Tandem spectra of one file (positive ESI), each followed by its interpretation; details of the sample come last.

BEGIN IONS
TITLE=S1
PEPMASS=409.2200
123.0426 52
177.0891 30 C9H14NaO2+
179.0676 64 C8H12NaO3+
179.1036 28 C9H16NaO2+
181.0856 20
193.0842 24 C9H14NaO3+
195.0983 34 C9H16NaO3+
205.0446 15
209.0806 17
221.1168 18
223.0956 43
237.1103 100 C11H18NaO4+
238.1110 16
277.1444 19 C14H22NaO4+
291.1584 15
293.1331 18
295.1511 22 C14H24NaO5+
349.1626 23 C17H26NaO6+
349.2018 25
351.1767 36 C17H28NaO6+
407.2009 22
409.2232 44 C20H34NaO7+ (precursor)
END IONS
Ion formula probably C20H34NaO7+. A better scan would help confirm this. Confidence 0.66. RT = 10.6 min

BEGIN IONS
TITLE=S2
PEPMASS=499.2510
90.9769 23
123.0425 100
137.0568 35 C6H10NaO2+
158.9670 22
179.0683 52 C8H12NaO3+
181.0824 63
195.0986 41 C9H16NaO3+
223.0947 26 C10H16NaO4+
226.9499 27
235.1307 24 C12H20NaO3+
237.1098 87 C11H18NaO4+
251.1263 40 C12H20NaO4+
253.1058 30
253.1426 24
255.1190 21
295.1543 45
309.1645 21
311.1465 22 C14H24NaO6+
325.1604 21 C15H26NaO6+
369.1886 26 C17H30NaO7+
497.2758 24
499.2505 44 C23H40NaO10+ (precursor)
END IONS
Ion formula probably C23H40NaO10+. A better scan would help confirm this. Confidence 0.70. RT = 10.7 min

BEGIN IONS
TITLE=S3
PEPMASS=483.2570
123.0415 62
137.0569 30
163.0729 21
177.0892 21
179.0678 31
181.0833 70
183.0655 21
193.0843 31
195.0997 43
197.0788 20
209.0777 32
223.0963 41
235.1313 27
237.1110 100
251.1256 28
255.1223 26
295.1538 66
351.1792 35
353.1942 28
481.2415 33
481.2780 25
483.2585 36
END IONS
Tentative formulas, best first: C20H39N2O11+ 0.08. RT = 10.9 min

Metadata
Source: Ceratotherium simum simum
Acquired on: maXis
Study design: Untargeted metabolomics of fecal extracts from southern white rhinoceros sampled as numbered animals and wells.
Sample: extract: methanol; material: feces; method: C18 RP-UHPLC, positive mode, Bruker maXis Impact
Project: SD Zoo - TheWilds - Maxis
Tags: Rhino, fecal
